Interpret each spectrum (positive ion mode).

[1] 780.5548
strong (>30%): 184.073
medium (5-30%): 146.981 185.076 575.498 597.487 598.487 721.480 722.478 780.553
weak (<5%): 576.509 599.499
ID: Best ion formula, uncertain: C42H80NNaO8P+. Retention 9.3 min.
Peak assignments: 146.981: C2H5NaO4P+ | 721.480: C39H71NaO8P+ loss of C3H9N | 780.553: C42H80NNaO8P+ precursor

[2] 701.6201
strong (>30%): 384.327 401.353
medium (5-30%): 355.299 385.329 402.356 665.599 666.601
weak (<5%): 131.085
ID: Best ion formula, uncertain: C44H81N2O4+. Retention 9.6 min.
Chance of each structure for C44H80N2O4 [M+H]+: CCCCCCC(O)CCCCCCCCCCC(=O)NCc1cccc(CNC(=O)CCCCCCCCCCC(O)CCCCCC)c1: 28% | CCCCCCC(O)CCCCCCCCCCC(=O)NCc1ccc(CNC(=O)CCCCCCCCCCC(O)CCCCCC)cc1: 17% | CCCCCCCC(O)CCCCCCCCCC(=O)NCc1cccc(CNC(=O)CCCCCCCCCC(O)CCCCCCC)c1: 3% | none of these: 52%
Peak assignments: 131.085: C10H11+ | 355.299: C25H39O+ | 384.327: C26H42NO+ | 401.353: C26H45N2O+ | 665.599: C44H77N2O2+ loss of 2 H2O

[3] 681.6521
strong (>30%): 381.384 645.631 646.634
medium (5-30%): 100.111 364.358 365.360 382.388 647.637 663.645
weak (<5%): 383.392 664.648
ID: [M+H]+ of C42H84N2O4; a weak lead is CCCCCCC(O)CCCCCCCCCCC(=O)NCCCCCCNC(=O)CCCCCCCCCCC(O)CCCCCC or something close to it. Retention 9.6 min.
Chance of each structure for C42H84N2O4 [M+H]+: CCCCCCC(O)CCCCCCCCCCC(=O)NCCCCCCNC(=O)CCCCCCCCCCC(O)CCCCCC: 51% | CCCCCCCCC(O)CCCCCCCCC(=O)NCCCCCCNC(=O)CCCCCCCCC(O)CCCCCCCC: 4% | none of these: 45%
Peak assignments: 100.111: C6H14N+ | 364.358: C24H46NO+ | 381.384: C24H49N2O+ | 645.631: C42H81N2O2+ loss of 2 H2O

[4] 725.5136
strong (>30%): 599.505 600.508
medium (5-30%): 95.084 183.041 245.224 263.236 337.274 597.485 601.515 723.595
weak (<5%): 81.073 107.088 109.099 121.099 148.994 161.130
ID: C41H74O8P+; most likely C41H73O8P as [M+H]+. No structure assigned. Retention 9.7 min.
Chance of each structure for C41H73O8P [M+H]+: CCCCCC=CCC=CCCCCCCCC(=O)OCC(COP(=O)(O)OCC)OC(=O)CCCCCCCC=CCC=CCCCCC: 30% | CCC=CCC=CCC=CCCCCCCCCCC(=O)OC(COC(=O)CCCCCCCC=CCCCCCC)COP(=O)(O)OCC: 9% | none of these: 61%
Peak assignments: 95.084: C7H11+ | 183.041: C5H12O5P+ | 263.236: C18H31O+ | 337.274: C21H37O3+ | 599.505: C39H67O4+ loss of C2H7O4P | 601.515: C39H69O4+ loss of C2H5O4P

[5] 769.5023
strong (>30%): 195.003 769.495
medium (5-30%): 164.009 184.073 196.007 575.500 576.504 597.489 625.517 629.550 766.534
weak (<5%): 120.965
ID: C40H75NaO10P+; most likely C40H75O10P as [M+Na]+. No structure assigned. Class: Glycerophospholipids. Retention 9.8 min.
Peak assignments: 184.073: C9H12O4+• | 195.003: C3H9NaO6P+ | 597.489: C39H65O4+ loss of CH10NaO6P | 769.495: C40H75NaO10P+ precursor

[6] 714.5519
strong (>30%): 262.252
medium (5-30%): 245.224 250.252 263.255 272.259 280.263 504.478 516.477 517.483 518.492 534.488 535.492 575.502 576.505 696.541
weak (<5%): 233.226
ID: Tentatively the lipid HexCer 34:2;O3 (C40H75NO9, [M+H]+). Retention 9.9 min.
Peak assignments: 233.226: C17H29+ | 250.252: C17H32N+ | 262.252: C18H32N+ | 272.259: C16H34NO2+ | 280.263: C18H34NO+ | 504.478: C33H62NO2+ | 516.477: C34H62NO2+ loss of C6H14O7 | 517.483: C31H65O5+ loss of C9H11NO4 | 518.492: C34H64NO2+ loss of C6H12O7 | 534.488: C34H64NO3+ loss of C6H12O6 | 575.502: C37H67O4+ loss of C3H9NO5 | 696.541: C40H74NO8+ loss of H2O

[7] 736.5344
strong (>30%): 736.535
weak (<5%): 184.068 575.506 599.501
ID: Ion formula C40H75NNaO9+; adduct and structure open. This ion alone may not settle the call. Retention 9.9 min.

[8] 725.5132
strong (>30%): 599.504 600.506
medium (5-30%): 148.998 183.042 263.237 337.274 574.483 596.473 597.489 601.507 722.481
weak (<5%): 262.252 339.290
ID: [M+H]+ of C41H73O8P; a weak lead is CCCCCC=CCC=CCCCCCCCC(=O)OCC(COP(=O)(O)OCC)OC(=O)CCCCCCCC=CCC=CCCCCC or something close to it. Retention 10.2 min.
Chance of each structure for C41H73O8P [M+H]+: CCCCCC=CCC=CCCCCCCCC(=O)OCC(COP(=O)(O)OCC)OC(=O)CCCCCCCC=CCC=CCCCCC: 59% | CCC=CCC=CCC=CCCCCCCCCCC(=O)OC(COC(=O)CCCCCCCC=CCCCCCC)COP(=O)(O)OCC: 15% | none of these: 26%
Peak assignments: 148.998: C4H6O4P+ | 183.042: C5H12O5P+ | 263.237: C18H31O+ | 337.274: C21H37O3+ | 339.290: C21H39O3+ | 597.489: C39H65O4+ loss of C2H9O4P | 599.504: C39H67O4+ loss of C2H7O4P

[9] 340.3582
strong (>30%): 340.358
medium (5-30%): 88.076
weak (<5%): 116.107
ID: C22H46NO+; most likely C22H45NO as [M+H]+. No structure assigned. A better scan would help confirm this. Retention 10.3 min.
Chance of each structure for C22H45NO [M+H]+: N-octyltetradecanamide, CCCCCCCCCCCCCC(=O)NCCCCCCCC: 32% | Docosanamide, CCCCCCCCCCCCCCCCCCCCCC(N)=O: 22% | none of these: 46%
Peak assignments: 88.076: C4H10NO+ | 116.107: C6H14NO+ | 340.358: C22H46NO+ precursor

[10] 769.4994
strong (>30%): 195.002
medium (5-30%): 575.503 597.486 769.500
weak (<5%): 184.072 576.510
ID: C40H75NaO10P+; most likely C40H75O10P as [M+Na]+. No structure assigned. Retention 10.3 min.
Peak assignments: 195.002: C3H9NaO6P+ | 575.503: C37H67O4+ loss of C3H8NaO6P | 769.500: C40H75NaO10P+ precursor

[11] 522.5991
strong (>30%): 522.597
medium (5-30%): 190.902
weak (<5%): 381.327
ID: Best ion formula, uncertain: C36H76N+. A better scan would help confirm this. Retention 10.8 min.

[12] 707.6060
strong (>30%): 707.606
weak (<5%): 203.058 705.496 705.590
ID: Best ion formula, uncertain: C44H84ClN2S+. A better scan would help confirm this. Retention 11.0 min.

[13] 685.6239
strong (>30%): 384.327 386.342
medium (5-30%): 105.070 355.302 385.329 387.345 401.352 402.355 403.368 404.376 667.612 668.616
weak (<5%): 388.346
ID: Best ion formula, uncertain: C44H81N2O3+. Retention 11.1 min.
Chance of each structure for C44H80N2O3 [M+H]+: CCCCCCCCCCCCCCCCCC(=O)NCc1cccc(CNC(=O)CCCCCCCCCCC(O)CCCCCC)c1: 26% | none of these: 74%
Peak assignments: 105.070: C8H9+ | 384.327: C26H42NO+ | 386.342: C26H44NO+ | 401.352: C26H45N2O+ | 403.368: C26H47N2O+ | 667.612: C44H79N2O2+ loss of H2O

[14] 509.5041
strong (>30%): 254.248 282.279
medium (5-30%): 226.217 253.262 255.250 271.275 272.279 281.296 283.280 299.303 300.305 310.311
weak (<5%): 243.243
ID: [M+H]+ of C32H64N2O2; a weak lead is N-[2-(tetradecanoylamino)ethyl]hexadecanamide, CCCCCCCCCCCCCCCC(=O)NCCNC(=O)CCCCCCCCCCCCC or something close to it. Retention 11.2 min.
Chance of each structure for C32H64N2O2 [M+H]+: N-[2-(tetradecanoylamino)ethyl]hexadecanamide, CCCCCCCCCCCCCCCC(=O)NCCNC(=O)CCCCCCCCCCCCC: 50% | none of these: 50%
Peak assignments: 226.217: C14H28NO+ | 243.243: C14H31N2O+ | 253.262: C16H33N2+ | 254.248: C16H32NO+ | 281.296: C18H37N2+ | 282.279: C18H36NO+ | 299.303: C18H39N2O+ | 310.311: C20H40NO+ loss of C12H25NO

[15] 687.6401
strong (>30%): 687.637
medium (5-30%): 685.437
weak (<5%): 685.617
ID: Ion formula C42H84N2NaO3+; adduct and structure open. This ion alone may not settle the call. Retention 11.3 min.

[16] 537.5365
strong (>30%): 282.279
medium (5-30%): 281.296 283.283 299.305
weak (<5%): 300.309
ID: [M+H]+ of C34H68N2O2; a weak lead is N-[2-(hexadecanoylamino)ethyl]hexadecanamide, CCCCCCCCCCCCCCCC(=O)NCCNC(=O)CCCCCCCCCCCCCCC or something close to it. Retention 12.0 min.
Chance of each structure for C34H68N2O2 [M+H]+: N-[2-(hexadecanoylamino)ethyl]hexadecanamide, CCCCCCCCCCCCCCCC(=O)NCCNC(=O)CCCCCCCCCCCCCCC: 68% | none of these: 32%
Peak assignments: 281.296: C18H37N2+ | 282.279: C18H36NO+ | 299.305: C18H39N2O+

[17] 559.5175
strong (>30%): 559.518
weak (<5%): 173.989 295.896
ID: Likely inorganic or metal-containing ion. A better scan would help confirm this. Retention 12.5 min.

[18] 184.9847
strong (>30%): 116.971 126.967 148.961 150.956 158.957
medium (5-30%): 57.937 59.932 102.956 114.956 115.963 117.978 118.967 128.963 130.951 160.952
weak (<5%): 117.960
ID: Likely inorganic or metal-containing ion. Retention 13.2 min.

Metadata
Source given for the study: food metagenome
MS platform: maXis
Method: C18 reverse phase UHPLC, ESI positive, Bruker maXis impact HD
Extract: ethanol-water (19:1)
Setting: solid material, frozen
Material: Grapefruit_peel
Food category: food_source_plant
Dataset: GFOP - Food - Beverage - Data set 1
Keywords: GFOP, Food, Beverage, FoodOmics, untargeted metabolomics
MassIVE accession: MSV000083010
